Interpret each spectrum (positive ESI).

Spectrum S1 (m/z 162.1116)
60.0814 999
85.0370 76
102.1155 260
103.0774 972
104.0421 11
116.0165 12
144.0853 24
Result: Ion formula probably C7H16NO3+. A better scan would help confirm this. Much of the strong signal is not assigned to this ion. Retention time: 116 s.

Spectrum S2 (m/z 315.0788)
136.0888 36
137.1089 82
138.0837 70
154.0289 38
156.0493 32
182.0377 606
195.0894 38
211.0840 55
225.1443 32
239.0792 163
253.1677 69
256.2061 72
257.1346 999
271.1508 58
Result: Ion formula probably C10H16N2NaO8+. A better scan would help confirm this. Much of the strong signal is not assigned to this ion. Retention time: 116 s.

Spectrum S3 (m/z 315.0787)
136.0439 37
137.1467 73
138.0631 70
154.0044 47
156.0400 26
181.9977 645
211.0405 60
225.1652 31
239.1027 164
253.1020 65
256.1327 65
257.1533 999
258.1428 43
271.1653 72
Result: Composition C10H16N2NaO8+; not identified further. A better scan would help confirm this. Much of the strong signal is not assigned to this ion. Retention time: 117 s.

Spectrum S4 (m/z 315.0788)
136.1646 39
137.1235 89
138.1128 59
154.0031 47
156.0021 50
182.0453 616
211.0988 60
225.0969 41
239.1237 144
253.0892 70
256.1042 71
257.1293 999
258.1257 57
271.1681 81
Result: Composition C10H16N2NaO8+; not identified further. A better scan would help confirm this. Much of the strong signal is not assigned to this ion. Retention time: 118 s.

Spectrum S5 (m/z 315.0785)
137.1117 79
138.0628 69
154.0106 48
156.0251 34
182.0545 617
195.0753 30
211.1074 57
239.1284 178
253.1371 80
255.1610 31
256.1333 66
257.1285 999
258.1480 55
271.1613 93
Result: Composition C10H16N2NaO8+; not identified further. A better scan would help confirm this. Much of the strong signal is not assigned to this ion. Retention time: 119 s.

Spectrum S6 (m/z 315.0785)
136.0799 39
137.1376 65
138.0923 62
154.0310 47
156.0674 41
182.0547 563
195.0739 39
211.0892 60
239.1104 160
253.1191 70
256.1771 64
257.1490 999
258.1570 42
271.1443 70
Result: Ion formula probably C10H16N2NaO8+. A better scan would help confirm this. Much of the strong signal is not assigned to this ion. Retention time: 120 s.

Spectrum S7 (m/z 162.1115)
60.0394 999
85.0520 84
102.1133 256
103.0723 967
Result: Ion formula probably C7H16NO3+. A better scan would help confirm this. Much of the strong signal is not assigned to this ion. Retention time: 120 s.

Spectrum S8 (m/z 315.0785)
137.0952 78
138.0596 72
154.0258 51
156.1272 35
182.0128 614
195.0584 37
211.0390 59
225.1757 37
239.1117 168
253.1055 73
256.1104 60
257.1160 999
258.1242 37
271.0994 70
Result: Ion formula probably C10H16N2NaO8+. A better scan would help confirm this. Much of the strong signal is not assigned to this ion. Retention time: 121 s.

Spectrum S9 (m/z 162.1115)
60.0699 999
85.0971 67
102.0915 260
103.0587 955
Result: Ion formula probably C7H16NO3+. A better scan would help confirm this. Much of the strong signal is not assigned to this ion. Retention time: 121 s.

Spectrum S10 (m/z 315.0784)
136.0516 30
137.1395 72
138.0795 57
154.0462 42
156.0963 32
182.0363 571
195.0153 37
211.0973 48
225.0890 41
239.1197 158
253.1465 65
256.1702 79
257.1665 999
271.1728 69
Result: Ion formula probably C10H16N2NaO8+. A better scan would help confirm this. Much of the strong signal is not assigned to this ion. Retention time: 121 s.

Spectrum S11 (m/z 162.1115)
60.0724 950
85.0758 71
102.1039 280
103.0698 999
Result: Ion formula probably C7H16NO3+. A better scan would help confirm this. Much of the strong signal is not assigned to this ion. Retention time: 122 s.

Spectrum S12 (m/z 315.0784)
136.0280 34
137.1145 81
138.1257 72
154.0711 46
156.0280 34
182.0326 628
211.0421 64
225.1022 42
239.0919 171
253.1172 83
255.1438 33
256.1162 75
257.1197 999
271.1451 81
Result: Ion formula probably C10H16N2NaO8+. A better scan would help confirm this. Much of the strong signal is not assigned to this ion. Retention time: 123 s.

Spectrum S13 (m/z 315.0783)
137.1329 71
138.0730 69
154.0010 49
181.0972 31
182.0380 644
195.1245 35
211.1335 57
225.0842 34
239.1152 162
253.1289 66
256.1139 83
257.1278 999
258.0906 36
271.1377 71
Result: Ion formula probably C10H16N2NaO8+. A better scan would help confirm this. Much of the strong signal is not assigned to this ion. Retention time: 124 s.

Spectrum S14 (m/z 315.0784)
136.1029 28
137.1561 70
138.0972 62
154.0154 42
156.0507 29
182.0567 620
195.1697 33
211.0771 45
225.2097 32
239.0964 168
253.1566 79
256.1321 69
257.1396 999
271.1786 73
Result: Ion formula probably C10H16N2NaO8+. A better scan would help confirm this. Much of the strong signal is not assigned to this ion. Retention time: 125 s.

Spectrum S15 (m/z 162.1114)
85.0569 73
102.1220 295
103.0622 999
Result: Ion formula probably C7H16NO3+. A better scan would help confirm this. Retention time: 125 s.

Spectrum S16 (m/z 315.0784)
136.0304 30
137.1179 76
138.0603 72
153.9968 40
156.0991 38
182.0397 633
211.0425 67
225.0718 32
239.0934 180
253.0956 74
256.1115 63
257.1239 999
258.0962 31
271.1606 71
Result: Ion formula probably C10H16N2NaO8+. Much of the strong signal is not assigned to this ion. Retention time: 126 s.

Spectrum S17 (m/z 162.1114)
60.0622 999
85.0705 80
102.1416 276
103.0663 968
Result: Ion formula probably C7H16NO3+. A better scan would help confirm this. Much of the strong signal is not assigned to this ion. Retention time: 126 s.

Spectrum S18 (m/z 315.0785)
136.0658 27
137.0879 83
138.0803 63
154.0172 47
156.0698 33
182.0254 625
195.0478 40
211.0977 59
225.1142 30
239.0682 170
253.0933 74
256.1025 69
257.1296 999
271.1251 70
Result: Ion formula probably C10H16N2NaO8+. A better scan would help confirm this. Much of the strong signal is not assigned to this ion. Retention time: 126 s.

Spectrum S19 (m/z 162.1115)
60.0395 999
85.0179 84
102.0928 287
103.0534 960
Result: Ion formula probably C7H16NO3+. A better scan would help confirm this. Much of the strong signal is not assigned to this ion. Retention time: 127 s.

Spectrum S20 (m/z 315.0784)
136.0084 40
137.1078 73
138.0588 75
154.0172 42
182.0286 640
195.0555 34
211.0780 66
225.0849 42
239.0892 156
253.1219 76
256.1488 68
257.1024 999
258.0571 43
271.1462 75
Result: Ion formula probably C10H16N2NaO8+. A better scan would help confirm this. Much of the strong signal is not assigned to this ion. Retention time: 127 s.

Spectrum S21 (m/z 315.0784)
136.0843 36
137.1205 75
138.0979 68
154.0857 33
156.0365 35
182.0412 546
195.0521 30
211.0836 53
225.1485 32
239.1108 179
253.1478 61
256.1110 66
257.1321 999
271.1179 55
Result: Ion formula probably C10H16N2NaO8+. Much of the strong signal is not assigned to this ion. Retention time: 128 s.

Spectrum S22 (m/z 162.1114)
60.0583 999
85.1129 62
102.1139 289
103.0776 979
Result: Ion formula probably C7H16NO3+. A better scan would help confirm this. Retention time: 128 s.

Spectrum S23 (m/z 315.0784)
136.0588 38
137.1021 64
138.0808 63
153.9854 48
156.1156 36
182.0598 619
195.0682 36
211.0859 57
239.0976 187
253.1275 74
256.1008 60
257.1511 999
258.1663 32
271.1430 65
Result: Ion formula probably C10H16N2NaO8+. A better scan would help confirm this. Much of the strong signal is not assigned to this ion. Retention time: 129 s.

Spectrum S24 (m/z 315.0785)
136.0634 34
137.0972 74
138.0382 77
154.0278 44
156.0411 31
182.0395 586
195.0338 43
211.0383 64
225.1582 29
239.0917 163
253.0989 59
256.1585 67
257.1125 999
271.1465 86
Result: Ion formula probably C10H16N2NaO8+. A better scan would help confirm this. Much of the strong signal is not assigned to this ion. Retention time: 130 s.

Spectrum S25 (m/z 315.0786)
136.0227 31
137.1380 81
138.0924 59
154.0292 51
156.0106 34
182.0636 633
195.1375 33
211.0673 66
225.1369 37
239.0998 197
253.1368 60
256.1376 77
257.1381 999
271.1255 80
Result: Ion formula probably C10H16N2NaO8+. A better scan would help confirm this. Much of the strong signal is not assigned to this ion. Retention time: 131 s.

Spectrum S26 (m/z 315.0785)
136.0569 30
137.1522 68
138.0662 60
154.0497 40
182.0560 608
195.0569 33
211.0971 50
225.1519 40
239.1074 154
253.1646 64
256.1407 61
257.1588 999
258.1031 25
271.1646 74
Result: Ion formula probably C10H16N2NaO8+. A better scan would help confirm this. Much of the strong signal is not assigned to this ion. Retention time: 131 s.

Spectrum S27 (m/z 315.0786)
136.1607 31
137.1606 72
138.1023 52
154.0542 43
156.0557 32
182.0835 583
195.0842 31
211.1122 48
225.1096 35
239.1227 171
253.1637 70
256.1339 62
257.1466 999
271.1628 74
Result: Ion formula probably C10H16N2NaO8+. A better scan would help confirm this. Much of the strong signal is not assigned to this ion. Retention time: 132 s.

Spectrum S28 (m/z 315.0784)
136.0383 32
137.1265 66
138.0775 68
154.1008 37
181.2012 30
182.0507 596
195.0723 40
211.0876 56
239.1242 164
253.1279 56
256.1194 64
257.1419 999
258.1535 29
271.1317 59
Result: Ion formula probably C10H16N2NaO8+. A better scan would help confirm this. Much of the strong signal is not assigned to this ion. Retention time: 133 s.

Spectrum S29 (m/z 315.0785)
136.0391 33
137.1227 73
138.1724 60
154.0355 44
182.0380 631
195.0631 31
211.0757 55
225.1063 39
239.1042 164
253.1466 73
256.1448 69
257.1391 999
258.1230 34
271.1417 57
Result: Ion formula probably C10H16N2NaO8+. A better scan would help confirm this. Much of the strong signal is not assigned to this ion. Retention time: 134 s.

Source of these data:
Sample origin: Homo sapiens
MS platform: LTQ Orbitrap Velos (Thermo Scientific)
Study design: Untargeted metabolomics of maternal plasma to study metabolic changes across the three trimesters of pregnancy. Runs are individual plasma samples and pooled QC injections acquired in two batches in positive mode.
Material: maternal plasma
Dataset: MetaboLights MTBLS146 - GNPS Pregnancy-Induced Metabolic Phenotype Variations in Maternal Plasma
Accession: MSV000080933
